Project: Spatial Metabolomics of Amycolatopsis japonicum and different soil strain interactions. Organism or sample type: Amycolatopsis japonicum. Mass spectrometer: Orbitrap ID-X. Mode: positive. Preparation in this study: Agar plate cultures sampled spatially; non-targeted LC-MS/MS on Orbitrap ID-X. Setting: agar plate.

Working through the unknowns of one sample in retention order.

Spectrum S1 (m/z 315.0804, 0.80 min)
199.0690: 100 "C6H12N2NaO4+"; 315.0809: 49 "precursor"; 181.0584: 19 "C6H10N2NaO3+"; 182.0425: 18 "C6H9NNaO4+"; 139.0002: 18 "C4H4NaO4+"; 129.1021: 10 "C6H13N2O+"
225.0846: 8 "C8H14N2NaO4+ loss of C2H2O4"; 155.0792: 7 "C5H12N2NaO2+"; 156.0262: 4 "C4H7NNaO4+"; 84.0447: 4 "C4H6NO+"; 75.9277: 3; 96.0442: 3
Result: [M+Na]+ of C10H16N2O8, probably EDDS, O=C(O)CC(NCCNC(CC(=O)O)C(=O)O)C(=O)O. Likely class: Carboxylic acids and derivatives. (p = 0.80).
Candidates for C10H16N2O8 [M+Na]+, with the chance of each: EDDS, O=C(O)CC(NCCNC(CC(=O)O)C(=O)O)C(=O)O, p=0.80; C=C(OO)C(NCCNC(CC(=O)O)C(=O)O)C(=O)O, p=0.04; CC(NC(CC(=O)O)C(=O)O)NC(CC(=O)O)C(=O)O, p=0.03; not listed, p=0.13

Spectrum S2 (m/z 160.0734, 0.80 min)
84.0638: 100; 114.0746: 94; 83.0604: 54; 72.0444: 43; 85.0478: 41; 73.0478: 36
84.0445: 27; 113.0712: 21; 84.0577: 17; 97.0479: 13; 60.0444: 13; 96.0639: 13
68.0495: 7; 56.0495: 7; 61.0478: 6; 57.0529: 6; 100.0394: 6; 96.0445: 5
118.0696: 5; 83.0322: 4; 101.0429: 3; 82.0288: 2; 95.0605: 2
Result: Low-mass fragments fit 113.0712 C5H9N2O+, 100.0394 C4H6NO2+, 96.0445 C5H6NO+, 84.0445 C4H6NO+, 83.0604 C4H7N2+, 72.0444 C3H6NO+, 68.0495 C4H6N+, 60.0444 C2H6NO+, 56.0495 C3H6N+. Commonly read as 84.0445 (glutamate or glutamine fragment), though other structures fit. Formula: undetermined. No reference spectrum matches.

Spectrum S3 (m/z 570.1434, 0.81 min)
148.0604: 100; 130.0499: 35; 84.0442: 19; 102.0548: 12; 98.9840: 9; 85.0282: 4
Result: Tentative formulas, best first: C17H33NO18P+ 0.68; C22H29NNaO15+ 0.30. Under C17H33NO18P+: fragments: 148.0604 C5H10NO4+, 130.0499 C5H8NO3+, 102.0548 C4H8NO2+, 98.9840 H4O4P+, 84.0442 C4H6NO+. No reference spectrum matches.

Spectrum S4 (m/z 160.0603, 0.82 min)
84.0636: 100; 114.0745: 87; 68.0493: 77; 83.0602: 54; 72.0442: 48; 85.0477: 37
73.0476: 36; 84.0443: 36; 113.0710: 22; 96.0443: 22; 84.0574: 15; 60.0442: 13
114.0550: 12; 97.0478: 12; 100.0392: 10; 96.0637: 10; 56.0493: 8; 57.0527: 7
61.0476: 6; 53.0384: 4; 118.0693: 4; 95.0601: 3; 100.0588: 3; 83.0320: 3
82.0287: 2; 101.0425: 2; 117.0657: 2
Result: The ion is C6H10NO4+. Some main peaks are unassigned, so the spectrum may be mixed.

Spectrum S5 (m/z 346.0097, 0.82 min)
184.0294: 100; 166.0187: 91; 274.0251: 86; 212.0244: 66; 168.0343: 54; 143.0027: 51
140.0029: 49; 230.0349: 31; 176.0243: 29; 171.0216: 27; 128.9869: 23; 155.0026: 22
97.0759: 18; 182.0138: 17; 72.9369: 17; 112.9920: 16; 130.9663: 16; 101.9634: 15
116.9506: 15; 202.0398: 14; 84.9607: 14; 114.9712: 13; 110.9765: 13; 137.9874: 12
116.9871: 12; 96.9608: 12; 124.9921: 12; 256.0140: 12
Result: Likely iron adduct ion: FeC10H14N2O8+. (p = 0.86)

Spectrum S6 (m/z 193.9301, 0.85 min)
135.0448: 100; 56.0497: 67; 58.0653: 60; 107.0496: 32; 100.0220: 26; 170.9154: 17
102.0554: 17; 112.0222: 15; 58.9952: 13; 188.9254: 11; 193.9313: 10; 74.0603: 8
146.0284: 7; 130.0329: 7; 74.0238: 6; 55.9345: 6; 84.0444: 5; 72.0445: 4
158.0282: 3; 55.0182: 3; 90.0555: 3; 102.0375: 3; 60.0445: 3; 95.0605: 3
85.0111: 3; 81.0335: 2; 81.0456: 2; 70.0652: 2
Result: Formula: undetermined. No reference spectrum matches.

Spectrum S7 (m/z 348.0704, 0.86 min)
136.0617: 100 "C5H6N5+"; 84.0441: 46 "C4H6NO+"; 160.0604: 25 "C6H10NO4+"; 72.0805: 23 "C4H10N+"; 130.0498: 19 "C5H8NO3+"; 161.0638: 19
156.0654: 14 "C7H10NO3+"; 100.0391: 12 "C4H6NO2+"; 86.0597: 12 "C4H8NO+"; 148.0604: 9 "C5H10NO4+"; 114.0546: 8 "C5H8NO2+"; 102.0547: 8 "C4H8NO2+"
142.0498: 8 "C6H8NO3+"; 128.0704: 8 "C6H10NO2+"; 90.0546: 7 "C3H8NO2+"; 155.0814: 6 "C7H11N2O2+"; 120.0653: 6 "C4H10NO3+"; 143.0532: 5
241.0825: 5; 101.0425: 5; 97.0282: 5 "C5H5O2+"; 320.1177: 4; 74.0597: 3; 110.0600: 3
116.0704: 2; 115.0582: 2; 195.0774: 2; 259.0929: 2
Result: [M+H]+ of C10H14N5O7P; probably adenosine 5'-monophosphate, Nc1ncnc2c1ncn2C1OC(COP(=O)(O)O)C(O)C1O or a near isomer. (p = 0.76).
Candidates for C10H14N5O7P [M+H]+, with the chance of each: adenosine 5'-monophosphate, Nc1ncnc2c1ncn2C1OC(COP(=O)(O)O)C(O)C1O, p=0.26; 2'-Adenylic acid, Nc1ncnc2c1ncn2C1OC(CO)C(O)C1OP(=O)(O)O, p=0.04; not listed, p=0.70

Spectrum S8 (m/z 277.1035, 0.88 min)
84.0442: 100 "C4H6NO+"; 130.0498: 44 "C5H8NO3+ (*C(=O)CCC(N)C(=O)O)"; 102.0548: 21 "C4H8NO2+ (*CCC(N)C(=O)O)"; 148.0604: 20 "C5H10NO4+ (*NC(CCC(=O)O)C(=O)O)"; 56.0493: 7 "C3H6N+"; 168.0656: 5 "C8H10NO3+"
85.0282: 3
Result: [M+H]+ of C10H16N2O7, probably .gamma.-Glutamyl-L-glutamic Acid, NC(CCC(=O)NC(CCC(=O)O)C(=O)O)C(=O)O. Likely class: Carboxylic acids and derivatives. (p = 0.82).
Candidates for C10H16N2O7 [M+H]+, with the chance of each: .gamma.-Glutamyl-L-glutamic Acid, NC(CCC(=O)NC(CCC(=O)O)C(=O)O)C(=O)O, p=0.82; Glu-glu, NC(CCC(=O)O)C(=O)NC(CCC(=O)O)C(=O)O, p=0.05; not listed, p=0.13

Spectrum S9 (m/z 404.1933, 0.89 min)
134.0963: 100 "C9H12N+"; 135.0997: 80; 156.0766: 52 "C6H10N3O2+"; 124.0867: 25 "C6H10N3+"; 157.0797: 25; 110.0712: 24 "C5H8N3+"
225.0987: 24 "C9H13N4O3+"; 226.1014: 16; 197.1029: 13 "C8H13N4O2+"; 125.0902: 12; 244.1117: 12; 243.1097: 11 "C11H17NO5+•"
198.1064: 11; 254.0956: 9; 95.0602: 9 "C5H7N2+"; 250.1260: 9; 84.0441: 8 "C4H6NO+"; 111.0745: 8
253.0936: 8 "C10H13N4O4+"; 136.0870: 7 "C7H10N3+"; 168.0769: 7 "C7H10N3O2+"; 97.0283: 6 "C5H5O2+"; 128.0706: 6 "C6H10NO2+"; 160.0605: 5 "C6H10NO4+"
130.0495: 4 "C5H8NO3+"; 229.0812: 4; 202.0009: 4; 174.0759: 3
Result: [M+H]+ of C19H25N5O5; a weak lead is CNC(Cc1ccccc1)C(=O)NC(CNC(Cc1c[nH]cn1)C(=O)O)C(=O)O or something close to it. (p = 0.68).
Candidates for C19H25N5O5 [M+H]+, with the chance of each: CNC(Cc1ccccc1)C(=O)NC(CNC(Cc1c[nH]cn1)C(=O)O)C(=O)O, p=0.68; not listed, p=0.32

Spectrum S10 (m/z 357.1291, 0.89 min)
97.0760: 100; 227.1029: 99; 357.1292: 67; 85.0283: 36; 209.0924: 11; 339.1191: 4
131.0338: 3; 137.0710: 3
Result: Tentative formulas, best first: C15H21N2O8+ 0.75. The first would be C15H20N2O8 as [M+H]+. Under C15H21N2O8+: assigned ions: 339.1191 C15H19N2O7+, 227.1029 C10H15N2O4+, 209.0924 C10H13N2O3+, 97.0760 C5H9N2+, 85.0283 C4H5O2+. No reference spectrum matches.

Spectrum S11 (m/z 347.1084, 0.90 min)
160.0605: 100 "C6H10NO4+"; 100.0393: 38 "C4H6NO2+"; 142.0500: 30 "C6H8NO3+"; 114.0550: 19 "C5H8NO2+"; 116.0707: 10 "C5H10NO2+"; 72.0807: 8 "C4H10N+"
319.1140: 8 "C12H19N2O8+ loss of CO"; 141.1387: 6; 229.1187: 5 "C10H17N2O4+"; 132.0657: 5 "C5H10NO3+"; 231.1342: 4; 72.0444: 3
287.0883: 3; 98.0839: 3; 202.0948: 3; 275.1246: 3; 301.1038: 3; 70.0651: 3
98.0600: 2
Result: Tentative composition C13H19N2O9+. (p = 0.56)

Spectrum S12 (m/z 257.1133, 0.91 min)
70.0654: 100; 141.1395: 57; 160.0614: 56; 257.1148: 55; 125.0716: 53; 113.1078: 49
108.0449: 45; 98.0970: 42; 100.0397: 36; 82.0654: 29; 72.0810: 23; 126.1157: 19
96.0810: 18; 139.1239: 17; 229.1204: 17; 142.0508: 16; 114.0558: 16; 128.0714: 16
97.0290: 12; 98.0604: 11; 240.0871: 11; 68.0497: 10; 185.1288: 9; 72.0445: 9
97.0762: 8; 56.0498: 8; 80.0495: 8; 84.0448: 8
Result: Neutral losses: NH3 to 240.0871, C5H8O4 to 125.0716. Low-mass fragments fit 160.0614 C7H6N5+, 97.0762 C5H9N2+, 96.0810 C6H10N+, 84.0448 C4H6NO+, 82.0654 C5H8N+, 80.0495 C5H6N+, 72.0810 C4H10N+, 72.0445 C3H6NO+, 70.0654 C4H8N+, 68.0497 C4H6N+, 56.0498 C3H6N+. Commonly read as 70.0654 (proline immonium), though other structures fit. Formula: undetermined. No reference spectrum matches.

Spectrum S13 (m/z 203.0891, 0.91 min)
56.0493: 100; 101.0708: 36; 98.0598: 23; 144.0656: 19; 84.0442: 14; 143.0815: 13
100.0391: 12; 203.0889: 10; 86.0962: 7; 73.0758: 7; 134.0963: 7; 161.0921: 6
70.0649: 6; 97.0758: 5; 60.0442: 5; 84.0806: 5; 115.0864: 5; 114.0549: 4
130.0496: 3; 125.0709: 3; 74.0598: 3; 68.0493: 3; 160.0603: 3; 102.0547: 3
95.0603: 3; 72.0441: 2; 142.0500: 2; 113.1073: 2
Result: Low-mass fragments fit 161.0921 C6H13N2O3+, 144.0656 C6H10NO3+, 143.0815 C6H11N2O2+, 101.0708 C4H9N2O+, 98.0598 C5H8NO+, 97.0758 C5H9N2+, 84.0442 C4H6NO+, 73.0758 C3H9N2+, 70.0649 C4H8N+, 60.0442 C2H6NO+, 56.0493 C3H6N+. Formula: undetermined. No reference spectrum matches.

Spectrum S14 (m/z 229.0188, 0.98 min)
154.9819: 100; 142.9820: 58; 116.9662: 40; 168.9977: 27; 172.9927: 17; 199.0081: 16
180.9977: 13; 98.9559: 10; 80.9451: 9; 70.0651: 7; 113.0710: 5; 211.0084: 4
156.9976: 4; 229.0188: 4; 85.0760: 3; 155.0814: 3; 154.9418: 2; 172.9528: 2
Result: Neutral losses: CH2O to 199.0081, C2H4O2 to 168.9977. Formula: undetermined. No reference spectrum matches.

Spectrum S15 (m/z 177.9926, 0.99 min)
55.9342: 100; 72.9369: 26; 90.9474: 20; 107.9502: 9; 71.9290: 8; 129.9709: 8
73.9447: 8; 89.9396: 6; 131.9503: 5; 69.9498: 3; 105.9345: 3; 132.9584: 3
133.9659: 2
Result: Likely inorganic or metal-containing ion. (p = 0.80)

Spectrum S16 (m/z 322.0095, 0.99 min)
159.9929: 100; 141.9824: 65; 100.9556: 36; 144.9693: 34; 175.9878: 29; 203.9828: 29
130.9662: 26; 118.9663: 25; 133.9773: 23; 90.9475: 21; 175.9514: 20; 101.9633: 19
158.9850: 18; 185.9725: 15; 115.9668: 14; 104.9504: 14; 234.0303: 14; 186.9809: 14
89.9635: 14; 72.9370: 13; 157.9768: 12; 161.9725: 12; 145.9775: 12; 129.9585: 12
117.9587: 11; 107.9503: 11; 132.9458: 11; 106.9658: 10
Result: Likely inorganic or metal-containing ion. (p = 0.80)

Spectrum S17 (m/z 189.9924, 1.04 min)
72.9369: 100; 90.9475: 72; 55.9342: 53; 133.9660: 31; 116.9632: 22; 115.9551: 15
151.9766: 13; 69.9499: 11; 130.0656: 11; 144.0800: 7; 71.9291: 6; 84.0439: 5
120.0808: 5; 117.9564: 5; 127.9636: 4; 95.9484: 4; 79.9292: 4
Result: Likely inorganic or metal-containing ion. (p = 0.80)

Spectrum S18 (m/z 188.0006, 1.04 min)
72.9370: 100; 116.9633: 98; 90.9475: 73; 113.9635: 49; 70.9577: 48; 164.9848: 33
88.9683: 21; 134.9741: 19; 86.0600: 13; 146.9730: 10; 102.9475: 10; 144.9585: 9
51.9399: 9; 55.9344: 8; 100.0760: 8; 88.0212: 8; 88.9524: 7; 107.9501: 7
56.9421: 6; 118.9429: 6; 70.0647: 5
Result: Likely inorganic or metal-containing ion. (p = 0.80)

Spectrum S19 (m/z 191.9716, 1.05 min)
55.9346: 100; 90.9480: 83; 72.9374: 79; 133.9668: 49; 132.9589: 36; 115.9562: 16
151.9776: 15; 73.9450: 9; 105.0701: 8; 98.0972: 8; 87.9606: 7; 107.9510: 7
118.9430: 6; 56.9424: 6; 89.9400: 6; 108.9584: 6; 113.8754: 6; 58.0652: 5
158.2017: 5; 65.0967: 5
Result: Likely inorganic or metal-containing ion. (p = 0.80)
